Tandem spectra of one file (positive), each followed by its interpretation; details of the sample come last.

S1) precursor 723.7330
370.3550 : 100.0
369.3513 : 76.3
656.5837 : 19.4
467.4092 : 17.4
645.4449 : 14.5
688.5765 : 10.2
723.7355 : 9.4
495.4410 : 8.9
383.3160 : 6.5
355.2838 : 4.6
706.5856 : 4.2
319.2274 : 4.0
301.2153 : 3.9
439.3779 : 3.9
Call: Ranked ion formulas (unconfirmed): C46H95N2O3+ (score 0.19, explains 46%). It comes off at 526 s.

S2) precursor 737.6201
737.6186 : 100.0 C47H81N2O4+ (precursor)
370.3544 : 49.4
369.3504 : 37.7 C27H45+
723.6092 : 22.9
723.5298 : 12.8
59.0619 : 12.8
723.7317 : 7.0
688.5723 : 6.4
618.6215 : 3.3
706.5768 : 2.9 C46H76NO4+ (CH5N lost)
384.3746 : 2.8
383.3686 : 2.7 C28H47+
579.5329 : 2.2 C37H71O4+
319.2285 : 1.8
Call: Ion formula probably C47H81N2O4+. Another ion of the same compound would help confirm this. Estimated probability 0.64. It comes off at 527 s.

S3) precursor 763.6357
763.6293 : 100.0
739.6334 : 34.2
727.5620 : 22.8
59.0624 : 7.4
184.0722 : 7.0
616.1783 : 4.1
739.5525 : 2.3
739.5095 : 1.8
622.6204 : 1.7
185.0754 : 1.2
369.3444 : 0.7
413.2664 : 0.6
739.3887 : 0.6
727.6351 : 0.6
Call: Ion formula probably C49H83N2O4+. Another ion of the same compound would help confirm this. It comes off at 530 s.

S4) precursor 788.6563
763.6268 : 100.0
647.6329 : 88.5 C43H83O3+
184.0727 : 74.0 C5H15NO4P+
739.6283 : 10.9
727.5598 : 7.6
185.0755 : 5.9
616.1826 : 4.8
Call: The ion is C45H91NO7P+. Likely class: Glycerophospholipids. Estimated probability 0.99. It comes off at 530 s.

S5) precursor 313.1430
293.2102 : 100.0
149.0222 : 95.4 C8H5O3+
91.0538 : 63.5 C7H7+
313.1424 : 30.1 C19H21O4+ (precursor)
170.0933 : 13.6
205.0844 : 8.3 C12H13O3+
293.1547 : 7.9
239.0709 : 7.2 C15H11O3+ (C4H10O lost)
167.0332 : 6.0 C8H7O4+
293.2363 : 4.0
88.1116 : 3.6
162.0933 : 1.5
Call: The ion is C19H21O4+. Estimated probability 0.99. It comes off at 532 s.

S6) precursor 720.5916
369.3506 : 100.0 C27H45+
703.5596 : 55.6
720.5865 : 11.5 C47H78NO4+ (precursor)
335.2199 : 9.5 C20H31O4+
579.5292 : 6.7
317.2098 : 3.1
685.5587 : 3.0
161.1305 : 2.1
703.6236 : 1.9
184.0709 : 1.8
135.1167 : 1.7
147.1159 : 1.6
243.2098 : 1.5
287.2737 : 1.5
Call: Tentatively CCCCCC(O)C=CC1C(=O)C=CC1CC=CCCCC(=O)OC1CCC2(C)C(=CCC3C2CCC2(C)C(C(C)CCCC(C)C)CCC32)C1 (C47H74O4, [M+NH4]+). Estimated probability 0.62. It comes off at 533 s.
Candidates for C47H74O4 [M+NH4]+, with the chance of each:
CCCCCC(O)C=CC1C(=O)C=CC1CC=CCCCC(=O)OC1CCC2(C)C(=CCC3C2CCC2(C)C(C(C)CCCC(C)C)CCC32)C1: 0.62
none of these: 0.38

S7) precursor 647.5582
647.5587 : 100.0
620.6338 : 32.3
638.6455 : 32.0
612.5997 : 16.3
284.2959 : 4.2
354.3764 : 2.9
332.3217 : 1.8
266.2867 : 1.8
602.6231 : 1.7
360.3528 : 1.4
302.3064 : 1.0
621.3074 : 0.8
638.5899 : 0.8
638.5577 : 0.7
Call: The ion is C39H76NaO5+. A better scan would help confirm this. It comes off at 535 s.

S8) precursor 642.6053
607.5634 : 100.0 C39H75O4+ (H2O + NH3 lost)
341.3043 : 32.0 C21H41O3+
642.6010 : 13.8 C39H80NO5+ (precursor)
267.2662 : 1.2
605.6265 : 1.1
Call: Ion formula probably C39H80NO5+. It comes off at 537 s.

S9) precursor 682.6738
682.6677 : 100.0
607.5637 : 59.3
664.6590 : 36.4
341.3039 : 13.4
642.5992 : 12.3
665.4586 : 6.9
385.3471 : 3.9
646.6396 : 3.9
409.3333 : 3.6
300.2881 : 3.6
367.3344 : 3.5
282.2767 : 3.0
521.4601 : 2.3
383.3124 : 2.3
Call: Ion formula probably C43H88NO4+. It comes off at 537 s.

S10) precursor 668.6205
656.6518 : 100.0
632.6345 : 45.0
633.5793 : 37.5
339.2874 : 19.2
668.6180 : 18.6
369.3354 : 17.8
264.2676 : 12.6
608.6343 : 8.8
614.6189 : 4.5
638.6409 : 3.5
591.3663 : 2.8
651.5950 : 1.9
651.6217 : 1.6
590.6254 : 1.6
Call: The ion is C41H82NO5+. Much of the strong signal is not assigned to this ion. It comes off at 539 s.

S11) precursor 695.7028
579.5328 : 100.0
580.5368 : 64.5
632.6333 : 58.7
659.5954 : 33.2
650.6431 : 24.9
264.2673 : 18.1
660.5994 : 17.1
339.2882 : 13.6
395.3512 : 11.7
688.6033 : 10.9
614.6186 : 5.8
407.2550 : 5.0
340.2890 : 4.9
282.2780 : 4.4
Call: Ion formula probably C44H91N2O3+. Much of the strong signal is not assigned to this ion. It comes off at 540 s.

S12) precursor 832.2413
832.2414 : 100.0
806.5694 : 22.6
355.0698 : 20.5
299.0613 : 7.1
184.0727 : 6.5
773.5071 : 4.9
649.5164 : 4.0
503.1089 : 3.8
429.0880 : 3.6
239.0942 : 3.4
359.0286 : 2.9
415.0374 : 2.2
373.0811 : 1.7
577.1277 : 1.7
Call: Likely siloxane background ion. A better scan would help confirm this. Estimated probability 0.93. It comes off at 543 s.

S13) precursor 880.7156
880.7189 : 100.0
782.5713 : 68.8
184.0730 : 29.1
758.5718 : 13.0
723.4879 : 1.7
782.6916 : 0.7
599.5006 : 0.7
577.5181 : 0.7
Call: Ion formula probably C52H99NO7P+. A better scan would help confirm this. It comes off at 545 s.

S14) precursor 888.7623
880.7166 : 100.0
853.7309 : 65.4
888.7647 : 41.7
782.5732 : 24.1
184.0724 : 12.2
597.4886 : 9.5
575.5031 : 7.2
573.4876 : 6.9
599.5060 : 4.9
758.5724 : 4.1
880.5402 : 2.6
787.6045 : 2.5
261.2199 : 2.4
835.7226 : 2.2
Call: The ion is C55H102NO7+. Much of the strong signal is not assigned to this ion. It comes off at 545 s.

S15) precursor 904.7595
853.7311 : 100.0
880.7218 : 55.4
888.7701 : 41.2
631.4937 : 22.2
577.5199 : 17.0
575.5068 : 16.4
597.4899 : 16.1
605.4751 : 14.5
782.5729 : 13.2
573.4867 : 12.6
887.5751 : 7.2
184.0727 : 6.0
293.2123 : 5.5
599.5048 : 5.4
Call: The ion is C55H102NO8+. A better scan would help confirm this. It comes off at 545 s.

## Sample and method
Source: Mus musculus
Preparation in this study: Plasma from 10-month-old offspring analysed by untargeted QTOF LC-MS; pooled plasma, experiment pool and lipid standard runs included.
Treatment: maternal Western diet plus BPA
Material: plasma
Time: 10 months
Study: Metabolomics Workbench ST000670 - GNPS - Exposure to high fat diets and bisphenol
